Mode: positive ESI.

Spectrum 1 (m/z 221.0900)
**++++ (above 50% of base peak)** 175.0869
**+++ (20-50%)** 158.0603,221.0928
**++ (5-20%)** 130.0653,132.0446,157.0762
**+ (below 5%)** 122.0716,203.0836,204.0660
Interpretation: C11H13N2O3+; most likely C11H12N2O3 as [M+H]+. No structure assigned. Class: Carboxylic acids and derivatives. Retention time: 1.4 min.
Chance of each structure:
- 0.10 Oxindolylalanine, NC(CC1C(=O)Nc2ccccc21)C(=O)O as [M+H]+
- 0.06 2-hydroxy-tryptophan, NC(Cc1c(O)[nH]c2ccccc12)C(=O)O as [M+H]+
- 0.03 NC(Cc1cccc(CC(=O)NO)c1)C(=O)O as [M+H-H2O]+
- 0.81 not listed
Peaks:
- 130.0653 = C9H8N+ (loss of C2H5NO3)
- 132.0446 = C8H6NO+ (loss of C3H7NO2)
- 157.0762 = C10H9N2+ (loss of CH2O2 + H2O)
- 158.0603 = C10H8NO+ (loss of CH5NO2)
- 175.0869 = C10H11N2O+ (loss of CH2O2)
- 204.0660 = C11H10NO3+ (loss of NH3)
- 221.0928 = C11H13N2O3+ (precursor)

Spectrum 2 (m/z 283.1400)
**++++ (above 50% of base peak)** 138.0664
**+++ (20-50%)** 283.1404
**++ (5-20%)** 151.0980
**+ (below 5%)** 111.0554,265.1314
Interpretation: Best ion formula, uncertain: C12H19N4O4+. Retention time: 1.0 min.
Peaks:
- 111.0554 = C5H7N2O+
- 138.0664 = C6H8N3O+
- 151.0980 = C7H11N4+
- 283.1404 = C12H19N4O4+ (precursor)

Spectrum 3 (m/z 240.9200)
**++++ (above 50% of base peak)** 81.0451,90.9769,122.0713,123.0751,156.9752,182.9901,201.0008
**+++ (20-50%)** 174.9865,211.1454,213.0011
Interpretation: No annotation. Retention time: 0.6 min.

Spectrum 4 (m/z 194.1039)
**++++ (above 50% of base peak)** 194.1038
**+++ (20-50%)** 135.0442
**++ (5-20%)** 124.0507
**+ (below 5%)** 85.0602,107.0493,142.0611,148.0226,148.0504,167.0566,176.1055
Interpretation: C8H12N5O+; most likely C8H11N5O as [M+H]+. No structure assigned. Retention time: 1.1 min.

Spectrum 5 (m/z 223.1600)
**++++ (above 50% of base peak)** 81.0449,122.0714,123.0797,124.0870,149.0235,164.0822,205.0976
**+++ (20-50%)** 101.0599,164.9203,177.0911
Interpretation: Unassigned. Retention time: 0.7 min.

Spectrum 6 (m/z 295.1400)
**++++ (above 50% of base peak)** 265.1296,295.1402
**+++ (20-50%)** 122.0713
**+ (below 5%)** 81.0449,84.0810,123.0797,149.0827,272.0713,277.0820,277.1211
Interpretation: Best ion formula, uncertain: C13H19N4O4+. Retention time: 1.2 min.
Peaks:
- 81.0449 = C4H5N2+
- 84.0810 = C5H10N+
- 122.0713 = C6H8N3+
- 149.0827 = C7H9N4+
- 265.1296 = C12H17N4O3+ (loss of CH2O)
- 295.1402 = C13H19N4O4+ (precursor)

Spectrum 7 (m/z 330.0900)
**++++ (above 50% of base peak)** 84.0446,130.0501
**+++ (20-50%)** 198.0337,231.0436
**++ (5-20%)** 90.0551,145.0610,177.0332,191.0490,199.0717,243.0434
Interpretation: Fragments with one fitting formula: 145.0610 C5H9N2O3+, 130.0501 C5H8NO3+, 90.0551 C3H8NO2+, 84.0446 C4H6NO+. Retention time: 0.9 min.

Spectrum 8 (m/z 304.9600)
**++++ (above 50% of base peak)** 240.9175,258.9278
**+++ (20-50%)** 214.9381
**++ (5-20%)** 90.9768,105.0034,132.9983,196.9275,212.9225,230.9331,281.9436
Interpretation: Likely inorganic or metal-containing ion. Retention time: 0.6 min.

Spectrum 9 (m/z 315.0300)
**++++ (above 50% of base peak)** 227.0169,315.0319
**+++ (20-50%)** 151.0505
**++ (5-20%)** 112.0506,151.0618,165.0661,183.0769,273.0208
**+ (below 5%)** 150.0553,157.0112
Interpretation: Fragments with one fitting formula: 112.0506 C4H6N3O+. Retention time: 1.4 min.

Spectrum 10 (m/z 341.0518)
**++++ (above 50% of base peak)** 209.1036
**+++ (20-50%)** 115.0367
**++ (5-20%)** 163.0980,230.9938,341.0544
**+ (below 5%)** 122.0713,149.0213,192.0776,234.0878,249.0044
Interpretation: C9H18NaO10S+; most likely C9H18O10S as [M+Na]+. No structure assigned. Retention time: 0.6 min.

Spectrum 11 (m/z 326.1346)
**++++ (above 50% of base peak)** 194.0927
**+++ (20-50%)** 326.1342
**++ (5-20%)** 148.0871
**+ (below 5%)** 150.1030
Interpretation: Best ion formula, uncertain: C14H20N3O6+. Retention time: 0.9 min.
Peaks:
- 148.0871 = C8H10N3+
- 194.0927 = C9H12N3O2+
- 326.1342 = C14H20N3O6+ (precursor)

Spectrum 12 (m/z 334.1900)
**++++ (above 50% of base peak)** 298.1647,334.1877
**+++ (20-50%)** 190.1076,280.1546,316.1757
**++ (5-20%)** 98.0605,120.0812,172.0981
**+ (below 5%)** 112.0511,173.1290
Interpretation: Fragments with one fitting formula: 120.0812 C8H10N+, 98.0605 C5H8NO+. Retention time: 1.4 min.

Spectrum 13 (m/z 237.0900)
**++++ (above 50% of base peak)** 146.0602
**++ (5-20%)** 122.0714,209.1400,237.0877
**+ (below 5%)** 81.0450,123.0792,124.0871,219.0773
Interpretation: Best ion formula, uncertain: C11H13N2O4+. Retention time: 1.0 min.
Chance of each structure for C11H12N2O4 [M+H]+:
- 0.14 Formylkynurenine, NC(CC(=O)c1ccccc1NC=O)C(=O)O
- 0.05 3-(3-hydroxy-2-oxo-2,3-dihydro-1H-indol-3-yl)-alanine, NC(CC1(O)C(=O)Nc2ccccc21)C(=O)O
- 0.03 4-(2-aminophenyl)-2-formamido-4-oxobutanoic acid, Nc1ccccc1C(=O)CC(NC=O)C(=O)O
- 0.78 not listed
Peaks:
- 146.0602 = C9H8NO+ (loss of C2H5NO3)
- 237.0877 = C11H13N2O4+ (precursor)

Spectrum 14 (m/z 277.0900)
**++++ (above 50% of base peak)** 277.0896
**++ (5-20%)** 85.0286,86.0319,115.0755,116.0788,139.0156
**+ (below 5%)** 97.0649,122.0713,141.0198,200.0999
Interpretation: Best ion formula, uncertain: C9H18NaO8+. Another ion of the same compound would help confirm this. Retention time: 0.7 min.
Peaks:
- 85.0286 = C4H5O2+
- 97.0649 = C6H9O+
- 115.0755 = C6H11O2+
- 277.0896 = C9H18NaO8+ (precursor)

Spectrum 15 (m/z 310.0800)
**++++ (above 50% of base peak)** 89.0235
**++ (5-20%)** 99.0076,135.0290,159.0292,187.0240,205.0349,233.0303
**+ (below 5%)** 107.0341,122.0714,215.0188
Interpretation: Ranked ion formulas (unconfirmed): C9H17N3O7P+, score 0.38. Fragments with one fitting formula: 159.0292 C6H7O5+, 99.0076 C4H3O3+, 89.0235 C3H5O3+. Retention time: 1.4 min.

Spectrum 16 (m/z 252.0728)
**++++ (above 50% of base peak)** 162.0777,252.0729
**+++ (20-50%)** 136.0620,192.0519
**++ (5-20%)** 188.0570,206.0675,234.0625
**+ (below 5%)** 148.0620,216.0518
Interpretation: Likely 2-(9H-purin-6-ylamino)butanedioic acid, O=C(O)CC(Nc1ncnc2[nH]cnc12)C(=O)O (C9H9N5O4, [M+H]+). Retention time: 0.9 min.
Chance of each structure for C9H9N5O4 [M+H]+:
- 0.71 2-(9H-purin-6-ylamino)butanedioic acid, O=C(O)CC(Nc1ncnc2[nH]cnc12)C(=O)O
- 0.29 not listed
Peaks:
- 136.0620 = C5H6N5+ protonated adenine
- 148.0620 = C6H6N5+
- 162.0777 = C7H8N5+ (loss of C2H2O4)
- 188.0570 = C8H6N5O+ (loss of CH2O2 + H2O)
- 192.0519 = C7H6N5O2+ from *C(Nc1ncnc2[nH]cnc12)C(=O)O
- 206.0675 = C8H8N5O2+ (loss of CH2O2)
- 234.0625 = C9H8N5O3+ (loss of H2O)
- 252.0729 = C9H10N5O4+ (precursor)

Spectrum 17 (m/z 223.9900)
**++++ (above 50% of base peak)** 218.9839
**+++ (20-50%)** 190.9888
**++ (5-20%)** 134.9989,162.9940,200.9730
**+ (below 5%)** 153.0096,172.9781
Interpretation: Likely metal adduct ion. Retention time: 0.6 min.

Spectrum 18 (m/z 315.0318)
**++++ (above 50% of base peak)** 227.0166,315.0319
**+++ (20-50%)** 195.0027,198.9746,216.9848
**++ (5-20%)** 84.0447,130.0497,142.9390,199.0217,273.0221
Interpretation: Neutral losses: C2H2O to 273.0221. Fragments with one fitting formula: 84.0447 C4H6NO+. Retention time: 0.7 min.

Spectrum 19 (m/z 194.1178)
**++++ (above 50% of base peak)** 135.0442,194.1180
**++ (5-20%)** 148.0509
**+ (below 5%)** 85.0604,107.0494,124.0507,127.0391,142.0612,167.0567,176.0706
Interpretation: Composition C11H16NO2+; not identified further. A better scan would help confirm this. Retention time: 1.0 min.
Peaks:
- 107.0494 = C7H7O+ (loss of C4H9NO)
- 135.0442 = C8H7O2+ (loss of C3H9N)
- 194.1180 = C11H16NO2+ (precursor)

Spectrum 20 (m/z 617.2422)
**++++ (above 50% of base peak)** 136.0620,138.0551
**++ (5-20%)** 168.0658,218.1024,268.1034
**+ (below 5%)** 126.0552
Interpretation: Best ion formula, uncertain: C24H37N6O13+. Retention time: 1.6 min.
Peaks:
- 136.0620 = C5H6N5+
- 138.0551 = C7H8NO2+
- 168.0658 = C8H10NO3+
- 218.1024 = C9H16NO5+

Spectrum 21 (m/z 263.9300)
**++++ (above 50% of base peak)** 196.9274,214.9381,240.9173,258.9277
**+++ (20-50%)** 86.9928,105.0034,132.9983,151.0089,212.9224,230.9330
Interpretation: Likely inorganic or metal-containing ion. Retention time: 0.6 min.

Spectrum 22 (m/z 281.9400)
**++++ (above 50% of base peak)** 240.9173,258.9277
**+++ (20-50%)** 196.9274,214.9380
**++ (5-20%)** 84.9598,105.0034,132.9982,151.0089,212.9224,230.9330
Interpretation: Likely inorganic or metal-containing ion. Retention time: 0.6 min.

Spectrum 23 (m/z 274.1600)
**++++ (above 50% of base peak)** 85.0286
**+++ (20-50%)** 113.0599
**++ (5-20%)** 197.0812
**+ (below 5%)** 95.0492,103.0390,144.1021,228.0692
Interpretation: Fragments with one fitting formula: 113.0599 C6H9O2+, 85.0286 C4H5O2+. Retention time: 1.4 min.

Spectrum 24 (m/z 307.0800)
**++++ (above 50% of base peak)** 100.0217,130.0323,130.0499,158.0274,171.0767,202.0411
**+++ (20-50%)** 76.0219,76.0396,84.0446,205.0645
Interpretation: Fragments with one fitting formula: 171.0767 C7H11N2O3+, 130.0499 C5H8NO3+, 84.0446 C4H6NO+, 76.0396 C2H6NO2+. Retention time: 1.0 min.

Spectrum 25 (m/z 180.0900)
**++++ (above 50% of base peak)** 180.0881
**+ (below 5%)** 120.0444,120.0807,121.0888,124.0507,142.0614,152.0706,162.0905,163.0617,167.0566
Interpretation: C7H10N5O+; most likely C7H9N5O as [M+H]+. No structure assigned. Retention time: 0.9 min.

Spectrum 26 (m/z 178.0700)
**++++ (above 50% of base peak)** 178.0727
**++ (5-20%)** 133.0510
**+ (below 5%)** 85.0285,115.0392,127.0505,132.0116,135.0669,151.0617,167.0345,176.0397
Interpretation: C7H8N5O+; most likely C7H7N5O as [M+H]+. No structure assigned. Retention time: 1.1 min.
Chance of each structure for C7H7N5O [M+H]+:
- 0.06 2-Amino-4-hydroxypteridine, Cc1cnc2[nH]c(=N)nc(O)c2n1
- 0.04 2-amino-7-methylpteridin-4-ol, Cc1cnc2c(O)nc(N)nc2n1
- 0.90 not listed
Peaks:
- 133.0510 = C6H5N4+ (loss of CH3NO)
- 135.0669 = C6H7N4+ (loss of HNCO)
- 151.0617 = C6H7N4O+ (loss of HCN)
- 178.0727 = C7H8N5O+ (precursor)

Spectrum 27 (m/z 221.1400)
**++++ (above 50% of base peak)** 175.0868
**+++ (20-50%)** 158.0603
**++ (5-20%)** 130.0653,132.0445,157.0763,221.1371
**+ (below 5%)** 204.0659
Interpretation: Ranked ion formulas (unconfirmed): C11H17N4O+, score 0.85. Under C11H17N4O+: main product ions: 175.0868 C10H11N2O+, 157.0763 C10H9N2+, 132.0445 C8H6NO+, 130.0653 C9H8N+. Retention time: 1.7 min.

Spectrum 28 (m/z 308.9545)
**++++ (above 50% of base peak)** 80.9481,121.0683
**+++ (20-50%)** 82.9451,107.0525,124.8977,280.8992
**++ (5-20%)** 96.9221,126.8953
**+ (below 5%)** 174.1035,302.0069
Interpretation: Likely inorganic or metal-containing ion. Retention time: 0.6 min.

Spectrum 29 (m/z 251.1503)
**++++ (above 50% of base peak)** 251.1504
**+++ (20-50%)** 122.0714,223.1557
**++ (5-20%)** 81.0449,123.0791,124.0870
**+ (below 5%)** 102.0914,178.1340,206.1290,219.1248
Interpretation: C12H19N4O2+; most likely C12H18N4O2 as [M+H]+. No structure assigned. Retention time: 0.7 min.
Chance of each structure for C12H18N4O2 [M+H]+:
- 0.20 CC(=CCCO)N(C=O)Cc1cnc(C)nc1N
- 0.06 CCC(=O)C(C)N(C=O)Cc1cnc(C)nc1N (in silico)
- 0.74 not listed
Peaks:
- 81.0449 = C4H5N2+
- 102.0914 = C5H12NO+
- 122.0714 = C6H8N3+
- 123.0791 = C6H9N3+•
- 124.0870 = C6H10N3+
- 206.1290 = C11H16N3O+ (loss of CH3NO)
- 219.1248 = C11H15N4O+ (loss of CH4O)
- 223.1557 = C11H19N4O+ (loss of CO)
- 251.1504 = C12H19N4O2+ (precursor)

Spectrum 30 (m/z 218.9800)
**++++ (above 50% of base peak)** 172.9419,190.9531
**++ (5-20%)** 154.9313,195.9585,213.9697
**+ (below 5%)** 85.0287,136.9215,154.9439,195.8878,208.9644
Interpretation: Likely inorganic or metal-containing ion. Retention time: 0.7 min.

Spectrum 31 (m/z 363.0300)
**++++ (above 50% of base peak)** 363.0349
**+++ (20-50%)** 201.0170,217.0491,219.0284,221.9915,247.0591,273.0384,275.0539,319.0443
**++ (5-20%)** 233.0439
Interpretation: No annotation. Retention time: 0.8 min.

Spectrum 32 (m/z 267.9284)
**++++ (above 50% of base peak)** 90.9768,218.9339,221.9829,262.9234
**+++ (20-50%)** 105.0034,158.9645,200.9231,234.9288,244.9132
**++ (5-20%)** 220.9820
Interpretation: Likely inorganic or metal-containing ion. Retention time: 0.6 min.

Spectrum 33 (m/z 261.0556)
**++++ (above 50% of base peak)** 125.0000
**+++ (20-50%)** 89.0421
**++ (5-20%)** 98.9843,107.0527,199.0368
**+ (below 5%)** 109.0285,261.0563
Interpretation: Ranked ion formulas (unconfirmed): C7H18O6PS+, score 0.17; C12H14NaO3S+, score 0.12. Retention time: 0.6 min.

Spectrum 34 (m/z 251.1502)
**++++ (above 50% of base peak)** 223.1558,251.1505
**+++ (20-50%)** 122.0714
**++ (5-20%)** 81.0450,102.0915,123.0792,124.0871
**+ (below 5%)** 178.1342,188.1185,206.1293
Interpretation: C12H19N4O2+; most likely C12H18N4O2 as [M+H]+. No structure assigned. Class: Diazines. Retention time: 1.6 min.
Chance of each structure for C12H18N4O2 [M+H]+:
- 0.19 CC(=CCCO)N(C=O)Cc1cnc(C)nc1N
- 0.09 CCC(=O)C(C)N(C=O)Cc1cnc(C)nc1N (in silico)
- 0.72 not listed
Peaks:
- 81.0450 = C4H5N2+
- 102.0915 = C5H12NO+
- 122.0714 = C6H8N3+
- 123.0792 = C6H9N3+•
- 124.0871 = C6H10N3+
- 206.1293 = C11H16N3O+ (loss of CH3NO)
- 223.1558 = C11H19N4O+ (loss of CO)
- 251.1505 = C12H19N4O2+ (precursor)

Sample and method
Source: Pseudo-nitzschia delicatissima
Acquired on: Q-Exactive
Study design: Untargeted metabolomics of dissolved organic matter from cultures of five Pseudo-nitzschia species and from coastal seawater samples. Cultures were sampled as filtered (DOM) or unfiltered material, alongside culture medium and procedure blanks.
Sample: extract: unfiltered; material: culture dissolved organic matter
Dataset: Pseudonitzschia Metabolomes
Keywords: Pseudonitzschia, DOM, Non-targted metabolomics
